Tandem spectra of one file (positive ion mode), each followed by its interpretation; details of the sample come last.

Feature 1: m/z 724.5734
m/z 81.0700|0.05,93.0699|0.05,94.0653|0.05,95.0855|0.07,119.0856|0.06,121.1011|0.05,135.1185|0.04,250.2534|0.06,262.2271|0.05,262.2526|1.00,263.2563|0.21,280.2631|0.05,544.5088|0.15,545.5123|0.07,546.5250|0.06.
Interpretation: Probably HexCer 36:3;O2, C42H77NO8, as [M+H]+. Confidence 0.71. Elutes at 407 s.
Peak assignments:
- 546.5250 C36H68NO2+
- 544.5088 C36H66NO2+
- 280.2631 C18H34NO+
- 262.2526 C18H32N+
- 250.2534 C17H32N+
- 121.1011 C9H13+
- 119.0856 C9H11+
- 95.0855 C7H11+
- 94.0653 C6H8N+
- 93.0699 C7H9+
- 81.0700 C6H9+

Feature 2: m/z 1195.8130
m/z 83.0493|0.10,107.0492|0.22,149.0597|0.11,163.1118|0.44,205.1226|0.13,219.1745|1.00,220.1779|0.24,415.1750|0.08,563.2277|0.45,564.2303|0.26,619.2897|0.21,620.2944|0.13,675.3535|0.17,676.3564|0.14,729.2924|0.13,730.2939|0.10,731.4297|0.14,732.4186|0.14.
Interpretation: [M+NH4]+ of C73H108O12; best candidate, uncertain: Antioxidant 1010, CC(C)(C)c1cc(CCC(=O)OCC(COC(=O)CCc2cc(C(C)(C)C)c(O)c(C(C)(C)C)c2)(COC(=O)CCc2cc(C(C)(C)C)c(O)c(C(C)(C)C)c2)COC(=O)CCc2cc(C(C)(C)C)c(O)c(C(C)(C)C)c2)cc(C(C)(C)C)c1O. The selected precursor is its M+1 isotope peak. Confidence 0.57. Elutes at 407 s.

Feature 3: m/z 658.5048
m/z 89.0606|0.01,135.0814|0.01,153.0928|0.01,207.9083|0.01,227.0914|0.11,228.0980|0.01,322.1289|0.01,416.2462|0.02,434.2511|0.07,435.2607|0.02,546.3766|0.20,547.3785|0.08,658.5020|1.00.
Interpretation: Candidate ion formulas, none certain: C40H68NO6+ 0.51. Assuming C40H68NO6+: fragments: 546.3766 C32H52NO6+, 434.2511 C24H36NO6+, 416.2462 C24H34NO5+, 322.1289 C16H20NO6+, 227.0914 C11H15O5+, 135.0814 C9H11O+. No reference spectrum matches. Elutes at 407 s.

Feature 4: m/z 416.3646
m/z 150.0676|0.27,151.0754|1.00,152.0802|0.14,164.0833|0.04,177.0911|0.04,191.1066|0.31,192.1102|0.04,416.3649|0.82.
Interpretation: Candidate ion formulas, none certain: C24H51NO2P+ 0.09. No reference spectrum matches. Elutes at 410 s.

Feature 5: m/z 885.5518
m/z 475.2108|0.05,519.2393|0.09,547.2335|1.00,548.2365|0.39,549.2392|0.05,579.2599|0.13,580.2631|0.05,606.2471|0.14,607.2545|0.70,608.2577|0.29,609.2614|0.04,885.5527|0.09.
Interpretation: C55H73N4O6+; most likely C55H72N4O6 as [M+H]+. No structure assigned. Likely class: Tetrapyrroles and derivatives. Confidence 0.89. Elutes at 412 s.
Structure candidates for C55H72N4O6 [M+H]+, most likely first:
- C=CC1=C(C)C2=NC1=CC1=NC(=C(CC)C1=CO)C=c1[nH]c3c(c1C)C(=O)C(C(=O)OC)C=3C1=NC(=C2)C(C)C1CCC(=O)OCC=C(C)CCCC(C)CCCC(C)CCCC(C)C, p=30%
- C=CC1=C(C)C2=NC1=CC1=NC(=CC3=NC4=C(C5=NC(=C2)C(C)C5CCC(=O)OCC=C(C)CCCC(C)CCCC(C)CCCC(C)C)C(O)(C(=O)OC)C(=O)C4=C3C)C(CC)=C1C, p=7%
- C=CC1=C2C=C3N=C(C=c4[nH]c5c(c4C)C(=O)C(C(=O)OC)C=5C4=NC(=CC(=N2)C1=CO)C(C)C4CCC(=O)OCC=C(C)CCCC(C)CCCC(C)CCCC(C)C)C(CC)=C3C, p=4%
- not listed, p=59%
Peak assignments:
- 885.5527 precursor
- 607.2545 C35H35N4O6+
- 606.2471 C35H34N4O6+•
- 579.2599 C34H35N4O5+
- 547.2335 C33H31N4O4+
- 519.2393 C32H31N4O3+

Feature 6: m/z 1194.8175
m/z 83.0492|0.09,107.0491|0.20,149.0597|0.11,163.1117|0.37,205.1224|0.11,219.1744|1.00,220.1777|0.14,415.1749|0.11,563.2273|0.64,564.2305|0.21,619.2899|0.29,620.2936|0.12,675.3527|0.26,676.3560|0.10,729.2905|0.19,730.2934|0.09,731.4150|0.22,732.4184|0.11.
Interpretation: [M+NH4]+ of C73H108O12, probably Antioxidant 1010, CC(C)(C)c1cc(CCC(=O)OCC(COC(=O)CCc2cc(C(C)(C)C)c(O)c(C(C)(C)C)c2)(COC(=O)CCc2cc(C(C)(C)C)c(O)c(C(C)(C)C)c2)COC(=O)CCc2cc(C(C)(C)C)c(O)c(C(C)(C)C)c2)cc(C(C)(C)C)c1O. Confidence 0.84. Elutes at 412 s.
Structure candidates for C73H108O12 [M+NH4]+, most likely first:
- Antioxidant 1010, CC(C)(C)c1cc(CCC(=O)OCC(COC(=O)CCc2cc(C(C)(C)C)c(O)c(C(C)(C)C)c2)(COC(=O)CCc2cc(C(C)(C)C)c(O)c(C(C)(C)C)c2)COC(=O)CCc2cc(C(C)(C)C)c(O)c(C(C)(C)C)c2)cc(C(C)(C)C)c1O, p=84%
- not listed, p=16%
Peak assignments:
- 732.4184 C44H60O9+•
- 731.4150 C44H59O9+
- 729.2905 C41H45O12+
- 675.3527 C40H51O9+
- 415.1749 C23H27O7+
- 219.1744 C15H23O+
- 205.1224 C13H17O2+
- 163.1117 C11H15O+
- 149.0597 C9H9O2+
- 107.0491 C7H7O+ hydroxybenzyl
- 83.0492 C5H7O+

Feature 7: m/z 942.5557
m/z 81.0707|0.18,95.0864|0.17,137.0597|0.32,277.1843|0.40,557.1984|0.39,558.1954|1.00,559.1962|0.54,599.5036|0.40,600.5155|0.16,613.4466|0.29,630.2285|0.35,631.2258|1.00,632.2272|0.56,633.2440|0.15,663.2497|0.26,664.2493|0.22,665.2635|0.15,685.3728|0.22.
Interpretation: By mass alone: 95.0864 C7H11+, 81.0707 C6H9+. No formula scored well. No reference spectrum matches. Elutes at 413 s.

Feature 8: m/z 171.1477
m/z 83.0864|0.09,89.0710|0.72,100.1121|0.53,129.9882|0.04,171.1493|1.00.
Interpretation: C9H19N2O+; most likely C9H18N2O as [M+H]+. No structure assigned. Confidence 0.89. Elutes at 413 s.
Peak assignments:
- 171.1493 precursor
- 100.1121 C6H14N+ loss of C3H5NO
- 89.0710 C3H9N2O+ loss of C6H10
- 83.0864 C6H11+ loss of C3H8N2O

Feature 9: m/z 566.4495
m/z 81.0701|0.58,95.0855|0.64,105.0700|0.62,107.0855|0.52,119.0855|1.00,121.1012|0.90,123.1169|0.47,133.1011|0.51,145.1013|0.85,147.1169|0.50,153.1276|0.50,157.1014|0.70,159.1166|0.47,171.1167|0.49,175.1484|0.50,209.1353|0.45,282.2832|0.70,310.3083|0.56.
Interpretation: By mass alone: 171.1167 C13H15+, 159.1166 C12H15+, 157.1014 C12H13+, 147.1169 C11H15+, 145.1013 C11H13+, 133.1011 C10H13+, 123.1169 C9H15+, 121.1012 C9H13+, 119.0855 C9H11+, 107.0855 C8H11+, 105.0700 C8H9+, 95.0855 C7H11+, 81.0701 C6H9+. No formula scored well. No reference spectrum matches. Elutes at 415 s.

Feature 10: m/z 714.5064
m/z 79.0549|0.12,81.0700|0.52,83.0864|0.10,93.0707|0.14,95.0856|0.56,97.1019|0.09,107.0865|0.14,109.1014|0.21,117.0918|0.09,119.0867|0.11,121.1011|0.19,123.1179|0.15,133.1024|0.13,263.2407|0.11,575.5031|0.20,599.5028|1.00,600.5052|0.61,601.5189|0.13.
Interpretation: Ion formula probably C39H73NO8P+. Confidence 0.83. Elutes at 415 s.
Peak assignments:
- 575.5031 C37H67O4+
- 123.1179 C9H15+
- 121.1011 C9H13+
- 119.0867 C9H11+
- 117.0918 C6H13O2+
- 109.1014 C8H13+
- 107.0865 C8H11+
- 97.1019 C7H13+
- 95.0856 C7H11+
- 93.0707 C7H9+
- 83.0864 C6H11+
- 81.0700 C6H9+
- 79.0549 C6H7+

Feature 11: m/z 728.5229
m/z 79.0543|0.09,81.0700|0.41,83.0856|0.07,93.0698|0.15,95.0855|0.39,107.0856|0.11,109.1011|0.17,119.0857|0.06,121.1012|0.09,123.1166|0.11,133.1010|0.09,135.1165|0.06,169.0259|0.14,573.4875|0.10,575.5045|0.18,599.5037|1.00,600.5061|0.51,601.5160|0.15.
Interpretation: Likely CCCCCC=CCC=CCCCCCCCC(=O)OCC(COP(=O)(O)OC)OC(=O)CCCCCCCC=CCC=CCCCCC or a close isomer (C40H71O8P, [M+NH4]+). Confidence 0.71. Elutes at 415 s.
Structure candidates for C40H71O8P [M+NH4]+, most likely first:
- CCCCCC=CCC=CCCCCCCCC(=O)OCC(COP(=O)(O)OC)OC(=O)CCCCCCCC=CCC=CCCCCC, p=71%
- CCC=CCC=CCC=CCCCCCCCCCC(=O)OC(COC(=O)CCCCCCCC=CCCCCCC)COP(=O)(O)OC, p=3%
- not listed, p=26%
Peak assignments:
- 601.5160 C39H69O4+
- 599.5037 C39H67O4+
- 575.5045 C37H67O4+
- 573.4875 C37H65O4+
- 169.0259 C4H10O5P+
- 135.1165 C10H15+
- 133.1010 C10H13+
- 123.1166 C9H15+
- 121.1012 C9H13+
- 119.0857 C9H11+
- 109.1011 C8H13+
- 107.0856 C8H11+
- 95.0855 C7H11+
- 93.0698 C7H9+
- 83.0856 C6H11+
- 81.0700 C6H9+
- 79.0543 C6H7+

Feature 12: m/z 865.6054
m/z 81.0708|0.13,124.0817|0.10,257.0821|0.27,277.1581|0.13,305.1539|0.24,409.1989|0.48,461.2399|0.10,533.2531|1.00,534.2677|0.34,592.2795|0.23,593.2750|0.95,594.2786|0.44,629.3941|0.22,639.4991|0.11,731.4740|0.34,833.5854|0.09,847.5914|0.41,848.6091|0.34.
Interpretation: Precursor loses H2O to 847.5914. By mass alone: 81.0708 C6H9+. No formula scored well. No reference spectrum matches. Elutes at 415 s.

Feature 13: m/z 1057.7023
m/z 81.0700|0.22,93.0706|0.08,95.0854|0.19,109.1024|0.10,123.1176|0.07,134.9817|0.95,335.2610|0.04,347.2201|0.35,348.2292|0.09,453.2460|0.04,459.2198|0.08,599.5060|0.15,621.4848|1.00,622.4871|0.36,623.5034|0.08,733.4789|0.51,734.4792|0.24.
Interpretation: By mass alone: 123.1176 C9H15+, 109.1024 C8H13+, 95.0854 C7H11+, 93.0706 C7H9+, 81.0700 C6H9+. No formula scored well. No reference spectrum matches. Elutes at 415 s.

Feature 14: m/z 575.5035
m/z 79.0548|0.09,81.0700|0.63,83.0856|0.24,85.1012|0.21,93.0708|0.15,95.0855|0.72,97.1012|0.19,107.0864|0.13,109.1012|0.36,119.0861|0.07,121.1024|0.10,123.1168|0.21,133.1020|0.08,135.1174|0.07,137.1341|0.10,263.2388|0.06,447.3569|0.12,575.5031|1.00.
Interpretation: Candidate ion formulas, none certain: C37H67O4+ 0.83. Top candidate: [M+H]+ of C37H66O4. Assuming C37H67O4+: fragments: 263.2388 C18H31O+, 135.1174 C10H15+, 133.1020 C10H13+, 123.1168 C9H15+, 121.1024 C9H13+, 119.0861 C9H11+, 109.1012 C8H13+, 107.0864 C8H11+, 97.1012 C7H13+, 95.0855 C7H11+, 93.0708 C7H9+, 85.1012 C6H13+, 83.0856 C6H11+, 81.0700 C6H9+, 79.0548 C6H7+. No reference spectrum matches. Elutes at 416 s.

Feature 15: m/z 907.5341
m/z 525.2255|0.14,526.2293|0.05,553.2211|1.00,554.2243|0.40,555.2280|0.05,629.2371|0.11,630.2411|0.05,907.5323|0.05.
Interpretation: Ion formula probably C55H72N4NaO6+. Confidence 0.51. Elutes at 417 s.
Structure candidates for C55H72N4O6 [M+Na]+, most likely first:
- Pheophytin-b, C=Cc1c(C)c2cc3nc(c4c5[nH]c(cc6nc(cc1[nH]2)C(C=O)=C6CC)c(C)c5C(=O)C4C(=O)OC)C(CCC(=O)OCC=C(C)CCCC(C)CCCC(C)CCCC(C)C)C3C, p=13%
- not listed, p=87%

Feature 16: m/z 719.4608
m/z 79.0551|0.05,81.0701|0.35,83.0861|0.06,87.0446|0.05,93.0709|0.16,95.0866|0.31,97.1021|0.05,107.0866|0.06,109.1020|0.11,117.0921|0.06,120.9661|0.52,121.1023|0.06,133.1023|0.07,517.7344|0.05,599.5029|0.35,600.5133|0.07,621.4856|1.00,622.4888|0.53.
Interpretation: Ion formula probably C39H69NaO8P+. Confidence 0.55. Elutes at 417 s.
Peak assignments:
- 622.4888 C39H67NaO4+•
- 621.4856 C39H66NaO4+ loss of H3PO4
- 599.5029 C37H68NaO4+
- 133.1023 C10H13+
- 121.1023 C9H13+
- 117.0921 C6H13O2+
- 109.1020 C8H13+
- 107.0866 C8H11+
- 97.1021 C7H13+
- 95.0866 C7H11+
- 93.0709 C7H9+
- 87.0446 C4H7O2+
- 83.0861 C6H11+
- 81.0701 C6H9+
- 79.0551 C6H7+

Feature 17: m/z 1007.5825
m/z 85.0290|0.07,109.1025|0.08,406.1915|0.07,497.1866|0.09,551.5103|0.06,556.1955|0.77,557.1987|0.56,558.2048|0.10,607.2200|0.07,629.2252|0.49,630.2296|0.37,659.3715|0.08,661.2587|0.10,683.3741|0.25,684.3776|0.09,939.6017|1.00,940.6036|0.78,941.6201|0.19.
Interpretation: By mass alone: 85.0290 C4H5O2+. No formula scored well. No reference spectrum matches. Elutes at 418 s.

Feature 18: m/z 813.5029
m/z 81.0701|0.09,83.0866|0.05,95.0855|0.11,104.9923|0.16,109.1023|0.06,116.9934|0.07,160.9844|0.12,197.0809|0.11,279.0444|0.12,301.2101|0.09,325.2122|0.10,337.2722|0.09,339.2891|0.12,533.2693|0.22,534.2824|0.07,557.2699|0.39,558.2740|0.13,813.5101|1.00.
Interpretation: By mass alone: 109.1023 C8H13+, 95.0855 C7H11+, 83.0866 C6H11+, 81.0701 C6H9+. No formula scored well. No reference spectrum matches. Elutes at 419 s.

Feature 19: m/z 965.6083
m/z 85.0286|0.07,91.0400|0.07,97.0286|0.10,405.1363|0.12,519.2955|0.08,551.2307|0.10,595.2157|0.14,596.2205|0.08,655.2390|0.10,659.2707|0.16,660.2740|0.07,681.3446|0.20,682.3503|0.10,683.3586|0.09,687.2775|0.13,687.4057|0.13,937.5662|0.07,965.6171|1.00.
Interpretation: Ion formula probably C51H91NaO13P+. This scan alone may not settle the call. Elutes at 419 s.

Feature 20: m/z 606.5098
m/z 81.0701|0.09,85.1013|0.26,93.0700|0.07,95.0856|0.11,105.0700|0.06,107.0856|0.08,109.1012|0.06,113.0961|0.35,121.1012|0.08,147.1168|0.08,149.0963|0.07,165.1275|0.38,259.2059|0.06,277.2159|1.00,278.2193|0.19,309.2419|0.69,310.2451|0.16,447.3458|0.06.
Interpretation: C37H68NO5+; most likely C37H64O5 as [M+NH4]+. No structure assigned. Likely class: Glycerolipids. Confidence 0.79. Elutes at 420 s.
Peak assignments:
- 447.3458 C28H47O4+
- 309.2419 C19H33O3+
- 277.2159 C18H29O2+
- 259.2059 C18H27O+
- 165.1275 C11H17O+
- 149.0963 C10H13O+
- 147.1168 C11H15+
- 121.1012 C9H13+
- 113.0961 C7H13O+
- 109.1012 C8H13+
- 107.0856 C8H11+
- 105.0700 C8H9+
- 95.0856 C7H11+
- 93.0700 C7H9+
- 85.1013 C6H13+
- 81.0701 C6H9+

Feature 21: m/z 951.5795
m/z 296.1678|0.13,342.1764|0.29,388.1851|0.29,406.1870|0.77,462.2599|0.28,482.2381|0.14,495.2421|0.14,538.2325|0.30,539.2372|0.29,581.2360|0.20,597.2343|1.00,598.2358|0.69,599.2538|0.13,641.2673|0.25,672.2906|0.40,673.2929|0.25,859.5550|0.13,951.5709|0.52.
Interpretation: No formula scored well. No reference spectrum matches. Elutes at 420 s.

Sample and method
Sample origin: Zea mays
Acquired on: Q-Exactive
Preparation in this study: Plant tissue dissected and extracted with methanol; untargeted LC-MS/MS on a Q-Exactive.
Material: corn plant tissue
Extract: methanol
Treatment: untreated control
Dataset: Corn-Bacillus Interaction V
